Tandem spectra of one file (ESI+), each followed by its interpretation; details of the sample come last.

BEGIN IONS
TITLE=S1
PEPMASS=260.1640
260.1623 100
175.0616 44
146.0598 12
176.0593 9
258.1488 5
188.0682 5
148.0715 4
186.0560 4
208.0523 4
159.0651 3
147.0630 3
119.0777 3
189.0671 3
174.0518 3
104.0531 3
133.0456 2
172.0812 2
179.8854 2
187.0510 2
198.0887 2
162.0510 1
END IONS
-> Likely formula C16H21NO2 ([M+H]+, ion C16H22NO2+). A better scan would help confirm this. Elutes at 7.7 min.
Chance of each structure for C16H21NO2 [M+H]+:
- 2-heptyl-3-hydroxy-4(1H)-Quinolone, CCCCCCCc1nc2ccccc2c(O)c1O, p=16%
- other, p=84%
Assigned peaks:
- 146.0598 C9H8NO+ (loss of C7H14O)
- 260.1623 C16H22NO2+ (precursor)

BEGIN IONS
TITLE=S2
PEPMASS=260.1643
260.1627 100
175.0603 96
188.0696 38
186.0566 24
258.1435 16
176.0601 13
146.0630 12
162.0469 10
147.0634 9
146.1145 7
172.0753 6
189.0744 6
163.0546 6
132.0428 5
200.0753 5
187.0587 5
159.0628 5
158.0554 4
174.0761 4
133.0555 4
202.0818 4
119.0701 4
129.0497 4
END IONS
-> Tentative composition C16H22NO2+. A better scan would help confirm this. Some main peaks are unassigned, so the spectrum may be mixed. Elutes at 7.1 min.

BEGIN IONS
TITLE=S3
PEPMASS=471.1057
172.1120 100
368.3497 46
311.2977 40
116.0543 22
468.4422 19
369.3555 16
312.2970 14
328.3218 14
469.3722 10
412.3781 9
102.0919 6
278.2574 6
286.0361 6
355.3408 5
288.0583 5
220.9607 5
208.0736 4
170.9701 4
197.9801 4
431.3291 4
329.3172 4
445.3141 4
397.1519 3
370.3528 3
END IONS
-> Tentative composition C26H16N4NaO4+. Another ion of the same compound would help confirm this. Some main peaks are unassigned, so the spectrum may be mixed. Elutes at 7.1 min.

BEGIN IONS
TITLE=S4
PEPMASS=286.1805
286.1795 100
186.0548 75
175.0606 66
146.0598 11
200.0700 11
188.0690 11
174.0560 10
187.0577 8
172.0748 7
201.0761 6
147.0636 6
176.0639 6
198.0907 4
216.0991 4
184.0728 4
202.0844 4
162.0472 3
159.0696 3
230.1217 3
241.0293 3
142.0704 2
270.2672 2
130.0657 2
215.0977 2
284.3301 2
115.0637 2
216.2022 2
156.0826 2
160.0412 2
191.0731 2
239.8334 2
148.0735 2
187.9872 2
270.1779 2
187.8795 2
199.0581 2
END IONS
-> Likely calcium adduct ion: CaC15H29NNa+. Elutes at 7.3 min.

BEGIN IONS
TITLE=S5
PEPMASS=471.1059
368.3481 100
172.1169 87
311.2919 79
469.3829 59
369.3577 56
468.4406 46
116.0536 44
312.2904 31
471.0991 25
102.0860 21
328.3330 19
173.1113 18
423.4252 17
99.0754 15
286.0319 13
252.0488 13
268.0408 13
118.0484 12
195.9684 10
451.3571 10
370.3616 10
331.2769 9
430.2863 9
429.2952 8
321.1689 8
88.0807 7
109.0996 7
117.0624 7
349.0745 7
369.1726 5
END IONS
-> Tentative composition C26H16N4NaO4+. Another ion of the same compound would help confirm this. Some main peaks are unassigned, so the spectrum may be mixed. Elutes at 7.2 min.

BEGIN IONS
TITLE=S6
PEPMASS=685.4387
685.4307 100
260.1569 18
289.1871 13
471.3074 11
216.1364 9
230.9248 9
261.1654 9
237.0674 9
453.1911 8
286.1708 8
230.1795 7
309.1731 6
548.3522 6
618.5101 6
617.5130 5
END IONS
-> Tentatively Tris(2,4-di-tert-butylphenyl)phosphate, CC(C)(C)c1ccc(OP(=O)(Oc2ccc(C(C)(C)C)cc2C(C)(C)C)Oc2ccc(C(C)(C)C)cc2C(C)(C)C)c(C(C)(C)C)c1 or a related isomer (C42H63O4P, [M+Na]+). Another ion of the same compound would help confirm this. Elutes at 7.4 min.
Assigned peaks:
- 261.1654 C20H21+
- 289.1871 C13H31NaO3P+
- 471.3074 C29H44O3P+
- 685.4307 C42H63NaO4P+ (precursor)

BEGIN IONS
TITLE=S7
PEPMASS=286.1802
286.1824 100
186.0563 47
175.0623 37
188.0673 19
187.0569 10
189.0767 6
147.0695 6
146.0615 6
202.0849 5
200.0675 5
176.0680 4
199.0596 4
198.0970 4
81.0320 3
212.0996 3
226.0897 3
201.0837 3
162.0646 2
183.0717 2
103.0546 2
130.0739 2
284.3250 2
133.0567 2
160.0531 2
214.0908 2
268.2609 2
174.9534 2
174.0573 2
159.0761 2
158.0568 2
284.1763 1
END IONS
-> Likely calcium adduct ion: CaC15H29NNa+. Elutes at 7.5 min.

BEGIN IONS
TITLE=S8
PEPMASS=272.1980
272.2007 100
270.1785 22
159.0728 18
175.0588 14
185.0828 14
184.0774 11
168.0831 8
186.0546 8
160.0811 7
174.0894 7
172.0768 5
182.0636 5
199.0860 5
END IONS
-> Tentative composition C18H26NO+. Elutes at 7.6 min.

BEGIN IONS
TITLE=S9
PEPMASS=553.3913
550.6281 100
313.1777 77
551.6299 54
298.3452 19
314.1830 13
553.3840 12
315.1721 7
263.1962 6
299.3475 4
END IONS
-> Tentative composition C30H58NaO5S+. A better scan would help confirm this. Some main peaks are unassigned, so the spectrum may be mixed. Elutes at 7.6 min.

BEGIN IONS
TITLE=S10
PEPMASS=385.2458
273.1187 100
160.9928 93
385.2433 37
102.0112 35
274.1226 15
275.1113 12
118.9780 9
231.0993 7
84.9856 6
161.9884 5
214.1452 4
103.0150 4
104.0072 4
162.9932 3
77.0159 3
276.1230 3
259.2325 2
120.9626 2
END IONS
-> Likely formula C19H36N4S2 ([M+H]+, ion C19H37N4S2+). Elutes at 7.2 min.
Chance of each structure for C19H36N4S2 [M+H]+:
- 4,6-bis(octylsulfanyl)-1,3,5-triazin-2-amine, CCCCCCCCSc1nc(N)nc(SCCCCCCCC)n1, p=23%
- 6-(dioctylamino)-1H-1,3,5-triazine-2,4-dithione, CCCCCCCCN(CCCCCCCC)c1nc(=S)[nH]c(=S)[nH]1, p=9%
- CCCCC(CC)CSc1nc(N)nc(SCC(CC)CCCC)n1 (in silico), p=7%
- 6-[bis(2-ethylhexyl)amino]-1H-1,3,5-triazine-2,4-dithione, CCCCC(CC)CN(CC(CC)CCCC)c1nc(=S)[nH]c(=S)[nH]1, p=3%
- other, p=58%
Assigned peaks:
- 84.9856 C2HN2S+
- 231.0993 C10H19N2S2+ (loss of C9H18N2)
- 273.1187 C11H21N4S2+ (loss of C8H16)
- 385.2433 C19H37N4S2+ (precursor)

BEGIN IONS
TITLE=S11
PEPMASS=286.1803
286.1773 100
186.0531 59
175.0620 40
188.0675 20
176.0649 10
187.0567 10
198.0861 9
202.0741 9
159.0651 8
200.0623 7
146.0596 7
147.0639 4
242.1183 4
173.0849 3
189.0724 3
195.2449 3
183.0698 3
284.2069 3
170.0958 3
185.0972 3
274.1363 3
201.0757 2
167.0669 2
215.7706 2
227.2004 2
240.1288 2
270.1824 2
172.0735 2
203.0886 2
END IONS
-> Likely calcium adduct ion: CaC15H29NNa+. Elutes at 7.7 min.

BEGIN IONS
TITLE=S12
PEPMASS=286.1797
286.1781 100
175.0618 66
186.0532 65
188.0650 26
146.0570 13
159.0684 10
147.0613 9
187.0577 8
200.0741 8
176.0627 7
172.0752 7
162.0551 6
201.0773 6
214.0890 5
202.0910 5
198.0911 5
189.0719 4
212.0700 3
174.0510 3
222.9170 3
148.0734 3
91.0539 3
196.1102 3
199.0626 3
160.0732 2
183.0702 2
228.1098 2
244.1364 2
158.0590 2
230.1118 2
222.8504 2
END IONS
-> Likely calcium adduct ion: CaC15H29NNa+. Elutes at 7.2 min.

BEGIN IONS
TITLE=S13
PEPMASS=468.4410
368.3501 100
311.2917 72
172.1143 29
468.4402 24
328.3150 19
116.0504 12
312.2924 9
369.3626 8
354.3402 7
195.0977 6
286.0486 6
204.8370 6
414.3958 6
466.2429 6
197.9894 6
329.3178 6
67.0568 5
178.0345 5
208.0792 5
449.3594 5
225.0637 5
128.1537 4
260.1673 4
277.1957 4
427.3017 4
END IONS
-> Tentatively CCCCCCCCCCCCCCCCCC(=O)OCCN1C(C)(C)CC(O)CC1(C)C or a related isomer (C29H57NO3, [M+H]+). Elutes at 7.3 min.
Chance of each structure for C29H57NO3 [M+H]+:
- CCCCCCCCCCCCCCCCCC(=O)OCCN1C(C)(C)CC(O)CC1(C)C, p=61%
- other, p=39%
Assigned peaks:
- 311.2917 C20H39O2+ (loss of C9H19NO)
- 354.3402 C22H44NO2+ (loss of C7H14O)
- 368.3501 C23H46NO2+ (loss of C6H12O)
- 414.3958 C25H52NO3+ (loss of C4H6)
- 468.4402 C29H58NO3+ (precursor)

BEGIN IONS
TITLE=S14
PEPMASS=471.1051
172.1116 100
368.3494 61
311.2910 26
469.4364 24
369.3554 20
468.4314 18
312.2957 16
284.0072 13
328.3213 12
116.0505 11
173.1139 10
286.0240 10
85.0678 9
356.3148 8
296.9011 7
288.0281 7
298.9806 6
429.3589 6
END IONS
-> Tentative composition C26H16N4NaO4+. Another ion of the same compound would help confirm this. Some main peaks are unassigned, so the spectrum may be mixed. Elutes at 7.1 min.

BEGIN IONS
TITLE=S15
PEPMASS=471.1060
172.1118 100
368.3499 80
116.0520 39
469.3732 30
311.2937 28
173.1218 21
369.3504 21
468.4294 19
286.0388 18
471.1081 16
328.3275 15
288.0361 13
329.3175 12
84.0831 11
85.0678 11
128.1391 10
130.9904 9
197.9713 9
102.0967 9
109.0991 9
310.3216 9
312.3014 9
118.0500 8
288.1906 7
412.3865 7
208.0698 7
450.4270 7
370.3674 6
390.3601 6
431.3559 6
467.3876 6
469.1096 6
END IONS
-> Tentative composition C26H16N4NaO4+. Another ion of the same compound would help confirm this. Some main peaks are unassigned, so the spectrum may be mixed. Elutes at 7.4 min.

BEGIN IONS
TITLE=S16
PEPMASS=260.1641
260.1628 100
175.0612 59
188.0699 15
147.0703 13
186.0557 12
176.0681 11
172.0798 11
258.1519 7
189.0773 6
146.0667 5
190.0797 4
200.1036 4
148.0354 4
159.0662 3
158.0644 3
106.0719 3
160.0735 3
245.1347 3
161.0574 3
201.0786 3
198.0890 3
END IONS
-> Likely formula C16H21NO2 ([M+H]+, ion C16H22NO2+). Elutes at 7.5 min.
Chance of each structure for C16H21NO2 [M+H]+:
- 2-heptyl-3-hydroxy-4(1H)-Quinolone, CCCCCCCc1nc2ccccc2c(O)c1O, p=37%
- other, p=63%
Assigned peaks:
- 188.0699 C11H10NO2+ (loss of C5H12)
- 198.0890 C13H12NO+ (loss of C3H10O)
- 260.1628 C16H22NO2+ (precursor)

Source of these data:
Organism: Pseudomonas aeruginosa
Acquired on: microTOF LC
Study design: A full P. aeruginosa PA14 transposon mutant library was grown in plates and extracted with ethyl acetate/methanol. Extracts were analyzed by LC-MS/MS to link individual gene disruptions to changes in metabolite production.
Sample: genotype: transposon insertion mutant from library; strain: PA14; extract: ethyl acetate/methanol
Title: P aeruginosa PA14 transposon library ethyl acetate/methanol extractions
